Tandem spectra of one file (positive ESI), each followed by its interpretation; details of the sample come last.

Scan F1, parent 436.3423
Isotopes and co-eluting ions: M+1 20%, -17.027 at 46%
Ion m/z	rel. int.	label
93.055	100	C3H9O3+
149.024	75	C8H5O3+
75.045	44	C3H7O2+
90.977	33
238.290	31
57.071	30	C4H9+
209.158	27
78.026	27
136.944	27
-> [M+NH4]+ of C26H42O4; a weak lead is Diisononyl phthalate, CC(C)CCCCCCOC(=O)c1ccccc1C(=O)OCCCCCCC(C)C or something close to it. Likely class: Benzene and substituted derivatives. RT = 23.1 min CE 30.
Ranked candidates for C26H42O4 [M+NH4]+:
  Diisononyl phthalate, CC(C)CCCCCCOC(=O)c1ccccc1C(=O)OCCCCCCC(C)C: 47%
  bis(2-ethylheptyl) benzene-1,2-dicarboxylate, CCCCCC(CC)COC(=O)c1ccccc1C(=O)OCC(CC)CCCCC: 5%
  Octyl decyl phthalate, CCCCCCCCCCOC(=O)c1ccccc1C(=O)OCCCCCCCC: 3%
  other: 45%

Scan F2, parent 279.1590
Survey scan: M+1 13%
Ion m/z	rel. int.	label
149.024	100	C8H5O3+ (C8H18O lost)
209.081	9	C11H13O4+ (C5H10 lost)
57.071	9	C4H9+
150.027	8
135.946	7
191.071	6	C11H11O3+ (C5H12O lost)
153.956	5
179.000	5
221.047	3
-> C16H23O4+; most likely C16H22O4 as [M+H]+. No structure assigned. Likely class: Benzene and substituted derivatives. This scan alone may not settle the call. RT = 23.1 min CE 30.
Ranked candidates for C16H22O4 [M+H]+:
  Dibutyl phthalate, CCCCOC(=O)c1ccccc1C(=O)OCCCC: 30%
  Diisobutyl phthalate, CC(C)COC(=O)c1ccccc1C(=O)OCC(C)C: 8%
  other: 62%

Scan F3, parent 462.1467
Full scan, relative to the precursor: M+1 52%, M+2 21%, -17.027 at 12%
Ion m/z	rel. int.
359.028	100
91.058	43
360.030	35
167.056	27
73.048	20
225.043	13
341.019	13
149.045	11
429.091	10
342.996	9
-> Likely siloxane background ion. RT = 23.1 min CE 30.

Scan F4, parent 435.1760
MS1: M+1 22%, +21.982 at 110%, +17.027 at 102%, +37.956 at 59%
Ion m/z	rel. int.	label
93.055	100	C3H9O3+
75.045	62	C3H7O2+
132.045	56	C8H6NO+
57.034	39	C3H5O+
149.024	29	C8H5O3+
325.118	24
90.977	21
300.069	19
78.934	18
234.108	17
106.066	16	C7H8N+
109.006	16
199.033	16
408.258	15
150.055	15	C8H8NO2+
-> Best ion formula, uncertain: C21H27N2O8+. RT = 23.1 min CE 30.
Ranked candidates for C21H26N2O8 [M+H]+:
  O=C(Nc1ccc(Cc2ccc(NC(=O)OCC(O)CO)cc2)cc1)OCC(O)CO (in silico): 18%
  other: 82%

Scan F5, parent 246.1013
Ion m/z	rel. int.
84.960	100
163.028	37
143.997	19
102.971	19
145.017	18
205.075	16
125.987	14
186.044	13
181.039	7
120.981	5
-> Likely calcium adduct ion: CaC9H20NO4+. RT = 23.2 min CE 30.

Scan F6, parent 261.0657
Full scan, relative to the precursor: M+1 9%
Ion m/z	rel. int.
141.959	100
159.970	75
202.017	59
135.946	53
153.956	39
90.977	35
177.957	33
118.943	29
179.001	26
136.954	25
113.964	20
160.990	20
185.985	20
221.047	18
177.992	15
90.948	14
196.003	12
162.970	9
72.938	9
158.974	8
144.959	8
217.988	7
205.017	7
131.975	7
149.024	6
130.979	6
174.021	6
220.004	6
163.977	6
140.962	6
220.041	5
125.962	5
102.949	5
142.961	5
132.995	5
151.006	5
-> Likely iron adduct ion: FeC9H19NO4+. RT = 23.2 min CE 30.

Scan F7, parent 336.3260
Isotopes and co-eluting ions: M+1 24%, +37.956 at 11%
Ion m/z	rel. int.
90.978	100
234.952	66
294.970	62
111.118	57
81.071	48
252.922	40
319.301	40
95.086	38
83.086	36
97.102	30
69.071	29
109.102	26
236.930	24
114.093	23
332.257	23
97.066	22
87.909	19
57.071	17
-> Best ion formula, uncertain: C22H42NO+. RT = 23.3 min CE 30.

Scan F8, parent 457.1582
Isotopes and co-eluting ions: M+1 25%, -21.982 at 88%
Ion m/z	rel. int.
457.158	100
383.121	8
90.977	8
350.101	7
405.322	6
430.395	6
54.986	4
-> Ion formula C21H26N2NaO8+; adduct and structure open. Another ion of the same compound would help confirm this. RT = 23.3 min CE 30.

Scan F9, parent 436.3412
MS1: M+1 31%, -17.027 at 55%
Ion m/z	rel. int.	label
149.024	100	C8H5O3+
93.055	57	C3H9O3+
90.977	32
290.819	28
156.206	25
279.816	25
97.904	23
-> [M+NH4]+ of C26H42O4; a weak lead is Diisononyl phthalate, CC(C)CCCCCCOC(=O)c1ccccc1C(=O)OCCCCCCC(C)C or something close to it. Likely class: Benzene and substituted derivatives. This scan alone may not settle the call. RT = 23.4 min CE 30.
Ranked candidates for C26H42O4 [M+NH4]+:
  Diisononyl phthalate, CC(C)CCCCCCOC(=O)c1ccccc1C(=O)OCCCCCCC(C)C: 27%
  Dinonyl phthalate, CCCCCCCCCOC(=O)c1ccccc1C(=O)OCCCCCCCCC: 6%
  Octyl decyl phthalate, CCCCCCCCCCOC(=O)c1ccccc1C(=O)OCCCCCCCC: 4%
  bis(2-ethylheptyl) benzene-1,2-dicarboxylate, CCCCCC(CC)COC(=O)c1ccccc1C(=O)OCC(CC)CCCCC: 4%
  2-octadecoxycarbonylbenzoic acid, CCCCCCCCCCCCCCCCCCOC(=O)c1ccccc1C(=O)O: 3%
  other: 56%

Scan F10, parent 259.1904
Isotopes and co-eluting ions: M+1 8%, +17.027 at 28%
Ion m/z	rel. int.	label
129.055	100	C6H9O3+ (C8H18O lost)
174.985	67
147.066	64	C6H11O4+ (C8H16 lost)
111.045	59	C6H7O2+ (C8H20O2 lost)
101.060	56	C5H9O2+ (C9H18O2 lost)
57.071	24	C4H9+
217.033	18
185.118	14	C10H17O3+ (C4H10O lost)
135.033	11
55.055	10	C4H7+
171.102	10	C9H15O3+ (C5H12O lost)
130.058	9
139.963	9
133.950	8
113.060	8	C6H9O2+ (C8H18O2 lost)
177.004	7
156.975	7
158.951	6
208.180	6
158.995	6
116.948	6
184.800	5
67.086	5
-> Tentatively dibutyladipate, CCCCOC(=O)CCCCC(=O)OCCCC (C14H26O4, [M+H]+). Likely class: Fatty Acyls. RT = 23.4 min CE 30.
Ranked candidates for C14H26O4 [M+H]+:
  dibutyladipate, CCCCOC(=O)CCCCC(=O)OCCCC: 54%
  Diisobutyl adipate, CC(C)COC(=O)CCCCC(=O)OCC(C)C: 19%
  other: 27%

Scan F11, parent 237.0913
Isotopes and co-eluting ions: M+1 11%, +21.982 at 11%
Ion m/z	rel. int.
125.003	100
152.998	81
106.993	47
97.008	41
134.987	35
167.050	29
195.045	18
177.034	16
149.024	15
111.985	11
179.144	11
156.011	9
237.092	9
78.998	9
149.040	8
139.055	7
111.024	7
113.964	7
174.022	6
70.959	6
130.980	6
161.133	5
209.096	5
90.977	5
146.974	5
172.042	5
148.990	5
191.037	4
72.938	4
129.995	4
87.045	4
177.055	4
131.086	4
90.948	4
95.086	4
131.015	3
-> Losses from the precursor: C3H6 to 195.045. RT = 23.4 min CE 30.

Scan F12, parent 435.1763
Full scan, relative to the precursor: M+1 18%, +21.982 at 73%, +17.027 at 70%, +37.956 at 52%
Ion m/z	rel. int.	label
93.055	100	C3H9O3+
132.045	70	C8H6NO+
75.045	60	C3H7O2+
106.066	37	C7H8N+
90.977	30
57.034	25	C3H5O+
150.056	23	C8H8NO2+
83.955	18
321.001	16
-> Best ion formula, uncertain: C21H27N2O8+. RT = 23.4 min CE 30.
Ranked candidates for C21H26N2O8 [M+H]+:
  O=C(Nc1ccc(Cc2ccc(NC(=O)OCC(O)CO)cc2)cc1)OCC(O)CO (in silico): 18%
  other: 82%

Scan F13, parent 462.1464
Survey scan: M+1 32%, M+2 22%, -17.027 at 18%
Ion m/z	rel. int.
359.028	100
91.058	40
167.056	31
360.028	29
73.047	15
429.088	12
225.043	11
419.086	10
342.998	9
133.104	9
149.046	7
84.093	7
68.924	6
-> Likely siloxane background ion. RT = 23.4 min CE 30.

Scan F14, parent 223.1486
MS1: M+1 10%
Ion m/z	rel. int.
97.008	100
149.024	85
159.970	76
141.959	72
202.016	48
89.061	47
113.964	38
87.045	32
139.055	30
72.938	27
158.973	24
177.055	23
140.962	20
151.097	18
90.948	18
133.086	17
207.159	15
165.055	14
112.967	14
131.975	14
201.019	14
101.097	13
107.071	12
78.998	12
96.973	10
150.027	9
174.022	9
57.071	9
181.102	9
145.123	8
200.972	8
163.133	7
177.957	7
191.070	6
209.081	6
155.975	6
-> No confident match or formula. RT = 23.5 min CE 30.

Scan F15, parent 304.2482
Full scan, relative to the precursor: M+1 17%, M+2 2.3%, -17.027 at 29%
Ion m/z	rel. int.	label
111.117	100	C8H15+ (C8H19NO4 lost)
69.071	29	C5H9+
112.121	8
199.170	7	C12H23O2+ (C4H11NO2 lost)
-> [M+NH4]+ of C16H30O4, probably 2,2,4-Trimethyl-1,3-pentadienol diisobutyrate, CC(C)C(=O)OCC(C)(C)C(OC(=O)C(C)C)C(C)C. Likely class: Carboxylic acids and derivatives. RT = 23.6 min CE 30.
Ranked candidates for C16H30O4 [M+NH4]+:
  2,2,4-Trimethyl-1,3-pentadienol diisobutyrate, CC(C)C(=O)OCC(C)(C)C(OC(=O)C(C)C)C(C)C: 87%
  (3-butanoyloxy-2,2,4-trimethylpentyl) butanoate, CCCC(=O)OCC(C)(C)C(OC(=O)CCC)C(C)C: 4%
  other: 9%

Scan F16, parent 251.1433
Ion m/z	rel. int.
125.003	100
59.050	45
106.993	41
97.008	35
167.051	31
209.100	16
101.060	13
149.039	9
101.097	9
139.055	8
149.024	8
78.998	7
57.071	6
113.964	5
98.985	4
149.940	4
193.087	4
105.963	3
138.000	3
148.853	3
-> No confident match or formula. The spectrum may be mixed. RT = 23.6 min CE 30.

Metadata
Source given for the study: Reticulitermes speratus
Mass spectrometer: Q Exactive
Sample metadata: isolate: SQMC_MT552; tissue: Secondary queen midgut content; organism: Reticulitermes speratus
